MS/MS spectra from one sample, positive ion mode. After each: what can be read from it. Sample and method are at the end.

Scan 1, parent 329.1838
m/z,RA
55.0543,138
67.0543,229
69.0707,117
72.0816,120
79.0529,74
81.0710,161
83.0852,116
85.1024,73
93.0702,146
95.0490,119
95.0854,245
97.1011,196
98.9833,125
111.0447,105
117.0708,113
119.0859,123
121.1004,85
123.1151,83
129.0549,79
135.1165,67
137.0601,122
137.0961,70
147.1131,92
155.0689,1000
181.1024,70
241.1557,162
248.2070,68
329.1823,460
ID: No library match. No formula scored well. Fragments with one fitting formula: 147.1131 C6H15N2O2+, 137.0961 C9H13O+, 135.1165 C10H15+, 129.0549 C6H9O3+, 97.1011 C7H13+, 95.0854 C7H11+, 95.0490 C6H7O+, 93.0702 C7H9+, 83.0852 C6H11+, 67.0543 C5H7+, 55.0543 C4H7+.

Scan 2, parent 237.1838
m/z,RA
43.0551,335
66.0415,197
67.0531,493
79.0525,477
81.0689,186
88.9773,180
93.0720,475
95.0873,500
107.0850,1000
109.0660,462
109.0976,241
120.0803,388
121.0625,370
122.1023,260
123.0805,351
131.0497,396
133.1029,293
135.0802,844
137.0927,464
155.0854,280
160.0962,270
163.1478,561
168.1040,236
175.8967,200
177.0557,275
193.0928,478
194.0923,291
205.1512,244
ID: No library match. No formula scored well. Fragments with one fitting formula: 163.1478 C12H19+, 135.0802 C9H11O+, 123.0805 C8H11O+, 107.0850 C8H11+.

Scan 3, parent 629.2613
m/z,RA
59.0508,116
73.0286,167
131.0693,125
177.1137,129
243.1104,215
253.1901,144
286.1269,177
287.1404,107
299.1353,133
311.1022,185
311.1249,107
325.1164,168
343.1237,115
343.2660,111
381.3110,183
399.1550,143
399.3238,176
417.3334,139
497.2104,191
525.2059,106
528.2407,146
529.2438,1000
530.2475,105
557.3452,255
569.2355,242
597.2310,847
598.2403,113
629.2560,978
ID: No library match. No formula scored well. Fragments with one fitting formula: 73.0286 C3H5O2+.

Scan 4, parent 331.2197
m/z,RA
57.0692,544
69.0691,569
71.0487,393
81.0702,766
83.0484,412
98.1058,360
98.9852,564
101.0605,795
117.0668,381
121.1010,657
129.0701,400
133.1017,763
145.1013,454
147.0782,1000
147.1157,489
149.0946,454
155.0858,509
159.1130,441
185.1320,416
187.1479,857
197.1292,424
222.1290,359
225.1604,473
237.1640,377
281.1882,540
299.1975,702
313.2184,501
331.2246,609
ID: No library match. No formula scored well. Fragments with one fitting formula: 155.0858 C12H11+, 145.1013 C11H13+, 129.0701 C10H9+, 121.1010 C9H13+, 81.0702 C6H9+, 71.0487 C4H7O+.

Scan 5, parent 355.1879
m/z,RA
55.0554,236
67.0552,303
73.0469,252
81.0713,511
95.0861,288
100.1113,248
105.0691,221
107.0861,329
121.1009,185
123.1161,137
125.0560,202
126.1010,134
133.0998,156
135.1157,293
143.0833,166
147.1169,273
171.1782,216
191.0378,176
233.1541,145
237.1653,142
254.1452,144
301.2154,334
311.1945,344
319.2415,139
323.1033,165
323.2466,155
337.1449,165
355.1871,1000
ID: C20H28NaO4+; most likely C20H28O4 as [M+Na]+. No structure assigned.

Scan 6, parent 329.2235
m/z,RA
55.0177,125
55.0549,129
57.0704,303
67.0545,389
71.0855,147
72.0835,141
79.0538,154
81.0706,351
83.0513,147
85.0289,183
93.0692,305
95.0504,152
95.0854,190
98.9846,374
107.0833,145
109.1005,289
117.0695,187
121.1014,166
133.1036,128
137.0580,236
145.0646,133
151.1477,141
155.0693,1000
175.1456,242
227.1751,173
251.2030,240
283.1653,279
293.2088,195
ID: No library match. No formula scored well. Fragments with one fitting formula: 151.1477 C11H19+, 121.1014 C9H13+, 117.0695 C9H9+, 95.0854 C7H11+, 79.0538 C6H7+, 71.0855 C5H11+, 67.0545 C5H7+, 55.0177 C3H3O+.

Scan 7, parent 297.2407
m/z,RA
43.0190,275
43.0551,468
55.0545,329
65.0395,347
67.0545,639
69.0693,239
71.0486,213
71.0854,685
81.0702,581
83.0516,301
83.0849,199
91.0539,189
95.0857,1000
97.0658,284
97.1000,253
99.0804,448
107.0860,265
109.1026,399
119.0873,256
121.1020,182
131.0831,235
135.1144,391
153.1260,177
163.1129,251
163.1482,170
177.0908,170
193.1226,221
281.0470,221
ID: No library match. No formula scored well. Fragments with one fitting formula: 163.1482 C12H19+, 99.0804 C6H11O+, 95.0857 C7H11+, 91.0539 C7H7+, 81.0702 C6H9+, 71.0854 C5H11+, 71.0486 C4H7O+, 69.0693 C5H9+, 67.0545 C5H7+, 55.0545 C4H7+. Possible markers: 91.0539 (benzyl or tropylium).

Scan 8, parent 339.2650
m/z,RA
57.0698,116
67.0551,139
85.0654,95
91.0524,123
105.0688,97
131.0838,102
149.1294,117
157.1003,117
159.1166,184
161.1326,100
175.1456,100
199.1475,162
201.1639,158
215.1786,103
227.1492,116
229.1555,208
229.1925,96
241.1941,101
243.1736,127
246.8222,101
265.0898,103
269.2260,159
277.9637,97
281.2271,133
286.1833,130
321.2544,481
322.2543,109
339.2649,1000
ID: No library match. No formula scored well. Mass differences fit H2O to 321.2544. Fragments with one fitting formula: 161.1326 C12H17+, 159.1166 C12H15+, 57.0698 C4H9+.

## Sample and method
Source: Homo sapiens
MS platform: 6545 Q-TOF LC/MS
Study: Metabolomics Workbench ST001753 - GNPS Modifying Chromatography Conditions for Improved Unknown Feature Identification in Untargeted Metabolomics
Keywords: GNPS
Repository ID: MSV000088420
